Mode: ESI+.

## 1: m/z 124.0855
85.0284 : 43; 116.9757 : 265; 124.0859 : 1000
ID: Best ion formula, uncertain: C6H10N3+. A better scan would help confirm this. Eluted at 346 s.

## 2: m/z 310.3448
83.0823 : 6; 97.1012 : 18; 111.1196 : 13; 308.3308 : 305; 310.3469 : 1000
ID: Composition C21H44N+; not identified further. Eluted at 372 s.

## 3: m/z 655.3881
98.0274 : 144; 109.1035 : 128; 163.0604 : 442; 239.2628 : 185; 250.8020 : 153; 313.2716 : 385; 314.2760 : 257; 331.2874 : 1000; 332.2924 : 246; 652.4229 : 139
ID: Best ion formula, uncertain: C31H59O14+. Eluted at 348 s.
Annotated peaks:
- 331.2874: C19H39O4+
- 313.2716: C19H37O3+
- 163.0604: C6H11O5+

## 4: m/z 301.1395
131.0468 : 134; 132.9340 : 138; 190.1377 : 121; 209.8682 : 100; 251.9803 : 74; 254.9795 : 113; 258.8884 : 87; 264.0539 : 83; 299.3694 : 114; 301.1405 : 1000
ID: Best ion formula, uncertain: C16H22NaO4+. This ion alone may not settle the call. Eluted at 382 s.

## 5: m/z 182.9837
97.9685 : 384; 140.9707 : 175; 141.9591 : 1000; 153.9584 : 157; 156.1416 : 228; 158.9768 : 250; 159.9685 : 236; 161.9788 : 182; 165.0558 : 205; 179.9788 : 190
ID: Reads as inorganic or metal-containing ion. A better scan would help confirm this. Eluted at 368 s.

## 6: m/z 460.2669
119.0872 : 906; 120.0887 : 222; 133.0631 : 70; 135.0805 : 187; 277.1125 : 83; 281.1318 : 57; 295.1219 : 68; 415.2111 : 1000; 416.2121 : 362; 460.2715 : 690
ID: Best ion formula, uncertain: C26H38NO6+. Eluted at 314 s.
Annotated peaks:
- 460.2715: precursor
- 415.2111: C24H31O6+ loss of C2H7N
- 135.0805: C9H11O+
- 133.0631: C9H9O+
- 119.0872: C9H11+

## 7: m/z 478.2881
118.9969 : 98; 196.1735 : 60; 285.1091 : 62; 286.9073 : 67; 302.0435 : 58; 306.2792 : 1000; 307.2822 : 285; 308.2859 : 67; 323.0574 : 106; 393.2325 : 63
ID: Likely formula C23H44NO7P ([M+H]+, ion C23H45NO7P+). A better scan would help confirm this. Eluted at 342 s.
Annotated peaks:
- 306.2792: C20H36NO+
- 285.1091: C10H22O7P+
Chance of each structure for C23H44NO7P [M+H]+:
- GP-NAE 18:2, CCCCCC=CCC=CCCCCCCCC(=O)NCCOP(=O)(O)OCC(O)CO (0.33)
- CCCCCC=CCC=CCCCCCCCC(=O)C(CN)OP(=O)(O)OCC(O)CO (0.03)
- something else (0.64)

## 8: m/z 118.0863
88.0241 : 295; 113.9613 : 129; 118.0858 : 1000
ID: Best ion formula, uncertain: C5H12NO2+. Eluted at 382 s.

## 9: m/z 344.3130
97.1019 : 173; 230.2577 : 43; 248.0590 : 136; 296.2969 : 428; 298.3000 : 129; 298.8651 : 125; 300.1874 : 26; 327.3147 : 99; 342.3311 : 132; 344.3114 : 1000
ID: Likely formula C20H41NO3 ([M+H]+, ion C20H42NO3+). A better scan would help confirm this. Eluted at 331 s.
Annotated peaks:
- 344.3114: precursor
- 296.2969: C19H38NO+ loss of CH4O2
- 97.1019: C7H13+

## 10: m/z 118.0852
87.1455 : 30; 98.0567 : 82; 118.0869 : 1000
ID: Best ion formula, uncertain: C5H12NO2+. A better scan would help confirm this. Eluted at 381 s.

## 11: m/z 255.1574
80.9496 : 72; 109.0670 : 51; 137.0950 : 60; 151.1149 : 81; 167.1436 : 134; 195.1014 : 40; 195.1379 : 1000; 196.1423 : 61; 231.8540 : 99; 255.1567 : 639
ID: Likely formula C14H22O4 ([M+H]+, ion C14H23O4+). Eluted at 272 s.
Annotated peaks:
- 255.1567: precursor
- 195.1379: C12H19O2+ loss of C2H4O2
- 195.1014: C11H15O3+ loss of C3H8O
- 167.1436: C11H19O+ loss of C3H4O3
- 137.0950: C9H13O+

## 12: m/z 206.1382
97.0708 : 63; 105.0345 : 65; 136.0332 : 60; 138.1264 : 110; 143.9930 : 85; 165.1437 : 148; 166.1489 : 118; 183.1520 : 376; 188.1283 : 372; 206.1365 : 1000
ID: Best ion formula, uncertain: C9H20NO4+. A better scan would help confirm this. Eluted at 259 s.

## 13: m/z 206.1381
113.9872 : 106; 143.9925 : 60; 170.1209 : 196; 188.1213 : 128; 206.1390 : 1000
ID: Best ion formula, uncertain: C9H20NO4+. Eluted at 375 s.

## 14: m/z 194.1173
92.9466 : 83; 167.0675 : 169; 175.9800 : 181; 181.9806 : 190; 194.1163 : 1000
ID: Best ion formula, uncertain: C11H16NO2+. Eluted at 325 s.

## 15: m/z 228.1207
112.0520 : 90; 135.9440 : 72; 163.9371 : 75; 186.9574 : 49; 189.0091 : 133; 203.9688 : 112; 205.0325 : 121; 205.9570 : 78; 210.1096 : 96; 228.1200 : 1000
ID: Composition C9H19NNaO4+; not identified further. This ion alone may not settle the call. Eluted at 297 s.

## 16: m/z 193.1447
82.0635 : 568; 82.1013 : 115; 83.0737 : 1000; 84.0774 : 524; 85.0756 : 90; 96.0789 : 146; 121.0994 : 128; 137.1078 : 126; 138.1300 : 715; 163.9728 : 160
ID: Small ions: 137.1078 C8H13N2+, 85.0756 C4H9N2+. Eluted at 285 s.

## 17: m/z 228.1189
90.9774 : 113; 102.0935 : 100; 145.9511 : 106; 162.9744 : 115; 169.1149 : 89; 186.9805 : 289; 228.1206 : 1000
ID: Best ion formula, uncertain: C9H19NNaO4+. This ion alone may not settle the call. Eluted at 383 s.

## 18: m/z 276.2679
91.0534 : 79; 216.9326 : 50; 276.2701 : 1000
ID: [M]+ of C19H34N; a weak lead is Benzyl-dimethyl-decylammonium, CCCCCCCCCC[N+](C)(C)Cc1ccccc1 or something close to it. A better scan would help confirm this. Eluted at 309 s.
Annotated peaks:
- 276.2701: precursor
- 91.0534: C7H7+
Chance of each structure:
- Benzyl-dimethyl-decylammonium, CCCCCCCCCC[N+](C)(C)Cc1ccccc1 as [M]+ (0.58)
- N-benzyldodecan-1-amine, CCCCCCCCCCCCNCc1ccccc1 as [M+H]+ (0.03)
- something else (0.39)

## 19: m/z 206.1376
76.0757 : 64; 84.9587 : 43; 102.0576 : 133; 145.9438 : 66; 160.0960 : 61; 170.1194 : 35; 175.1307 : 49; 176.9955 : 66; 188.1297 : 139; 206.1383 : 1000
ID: Tentatively Dexpanthenol, CC(C)(CO)C(O)C(=O)NCCCO (C9H19NO4, [M+H]+). Eluted at 293 s.

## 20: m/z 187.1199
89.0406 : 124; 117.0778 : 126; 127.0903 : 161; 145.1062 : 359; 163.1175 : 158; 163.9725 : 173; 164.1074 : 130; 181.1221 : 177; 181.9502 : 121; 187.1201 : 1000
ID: Best ion formula, uncertain: C10H16N2Na+. This ion alone may not settle the call. Eluted at 261 s.

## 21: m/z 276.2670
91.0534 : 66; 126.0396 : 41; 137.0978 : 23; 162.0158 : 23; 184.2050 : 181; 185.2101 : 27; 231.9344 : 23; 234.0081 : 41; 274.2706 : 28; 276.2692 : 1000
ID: Best ion formula, uncertain: C19H34N+. A better scan would help confirm this. Eluted at 305 s.
Annotated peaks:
- 276.2692: precursor
- 184.2050: C12H26N+ loss of C7H8
- 91.0534: C7H7+

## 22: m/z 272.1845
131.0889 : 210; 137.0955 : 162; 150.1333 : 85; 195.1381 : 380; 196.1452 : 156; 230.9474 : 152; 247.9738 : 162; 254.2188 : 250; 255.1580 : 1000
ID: Best ion formula, uncertain: C14H26NO4+. This ion alone may not settle the call. Eluted at 272 s.
Annotated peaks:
- 255.1580: C14H23O4+ loss of NH3
- 195.1381: C12H19O2+ loss of C2H7NO2
- 137.0955: C9H13O+

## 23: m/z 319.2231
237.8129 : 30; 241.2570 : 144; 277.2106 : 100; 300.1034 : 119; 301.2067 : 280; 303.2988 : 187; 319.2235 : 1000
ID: Best ion formula, uncertain: C20H31O3+. A better scan would help confirm this. Eluted at 358 s.

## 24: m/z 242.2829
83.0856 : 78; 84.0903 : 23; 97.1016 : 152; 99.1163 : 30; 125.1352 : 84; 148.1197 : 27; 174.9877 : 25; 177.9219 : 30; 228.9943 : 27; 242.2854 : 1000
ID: Best ion formula, uncertain: C16H36N+. Eluted at 360 s.

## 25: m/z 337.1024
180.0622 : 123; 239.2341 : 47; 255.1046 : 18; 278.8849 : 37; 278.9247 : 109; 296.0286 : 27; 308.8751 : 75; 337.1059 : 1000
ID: Composition C18H18NaO5+; not identified further. This ion alone may not settle the call. Eluted at 327 s.

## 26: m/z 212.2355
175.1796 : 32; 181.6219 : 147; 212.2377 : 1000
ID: Best ion formula, uncertain: C14H30N+. Possibly formed in the source. Eluted at 338 s.

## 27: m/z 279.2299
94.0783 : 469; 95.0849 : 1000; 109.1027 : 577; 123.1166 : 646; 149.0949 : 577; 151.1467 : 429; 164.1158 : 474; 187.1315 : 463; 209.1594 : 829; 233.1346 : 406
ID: Composition C18H31O2+; not identified further. A better scan would help confirm this. Eluted at 358 s.

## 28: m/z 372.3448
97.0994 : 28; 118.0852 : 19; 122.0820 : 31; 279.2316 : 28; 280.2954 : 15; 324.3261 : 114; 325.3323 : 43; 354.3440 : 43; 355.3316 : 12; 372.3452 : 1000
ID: Likely formula C22H45NO3 ([M+H]+, ion C22H46NO3+). A better scan would help confirm this. Eluted at 365 s.
Annotated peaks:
- 372.3452: precursor
- 324.3261: C21H42NO+ loss of CH4O2
- 122.0820: C4H12NO3+
- 118.0852: C5H12NO2+
- 97.0994: C7H13+
Chance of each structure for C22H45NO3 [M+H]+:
- N,N-bis(2-hydroxyethyl)octadec-9-en-1-amine oxide, CCCCCCCCC=CCCCCCCCC[N+]([O-])(CCO)CCO (0.46)
- something else (0.54)

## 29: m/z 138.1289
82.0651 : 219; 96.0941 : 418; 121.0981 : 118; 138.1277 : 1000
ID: Likely formula C9H15N ([M+H]+, ion C9H16N+). Eluted at 284 s.
Annotated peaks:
- 138.1277: precursor
- 82.0651: C5H8N+ loss of C4H8

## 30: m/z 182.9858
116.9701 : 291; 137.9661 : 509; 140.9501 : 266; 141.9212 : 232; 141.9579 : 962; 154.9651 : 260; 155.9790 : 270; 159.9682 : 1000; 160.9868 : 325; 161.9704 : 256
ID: Reads as inorganic or metal-containing ion. A better scan would help confirm this. Eluted at 369 s.

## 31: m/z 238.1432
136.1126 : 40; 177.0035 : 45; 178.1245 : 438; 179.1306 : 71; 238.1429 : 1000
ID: Likely formula C13H19NO3 ([M+H]+, ion C13H20NO3+). Eluted at 269 s.
Annotated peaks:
- 238.1429: precursor
- 178.1245: C11H16NO+ loss of C2H4O2
- 136.1126: C9H14N+

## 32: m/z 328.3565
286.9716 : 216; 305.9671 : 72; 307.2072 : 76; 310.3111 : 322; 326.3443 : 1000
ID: Best ion formula, uncertain: C21H46NO+. Eluted at 329 s.

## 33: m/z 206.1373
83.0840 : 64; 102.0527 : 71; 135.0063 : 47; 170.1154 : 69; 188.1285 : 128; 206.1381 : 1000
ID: [M+H]+ of C9H19NO4; a weak lead is Dexpanthenol, CC(C)(CO)C(O)C(=O)NCCCO or something close to it. Eluted at 340 s.
Annotated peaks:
- 206.1381: precursor
- 188.1285: C9H18NO3+ loss of H2O
- 170.1154: C9H16NO2+ loss of 2 H2O
- 83.0840: C6H11+
Chance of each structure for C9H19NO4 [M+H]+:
- Dexpanthenol, CC(C)(CO)C(O)C(=O)NCCCO (0.49)
- 2-propylazepane-3,4,5,6-tetrol, CCCC1NCC(O)C(O)C(O)C1O (0.06)
- 2-(hydroxymethyl)-6-propylpiperidine-3,4,5-triol, CCCC1NC(CO)C(O)C(O)C1O (0.04)
- something else (0.41)

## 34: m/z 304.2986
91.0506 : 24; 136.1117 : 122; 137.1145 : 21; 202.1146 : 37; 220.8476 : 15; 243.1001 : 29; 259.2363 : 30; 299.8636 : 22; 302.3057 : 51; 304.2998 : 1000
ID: Best ion formula, uncertain: C21H38N+. A better scan would help confirm this. Eluted at 323 s.

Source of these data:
MS platform: maXis
Preparation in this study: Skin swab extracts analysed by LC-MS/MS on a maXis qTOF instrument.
Material: Aveeno body product (lotion)
Run type: standard
Title: skin swabs
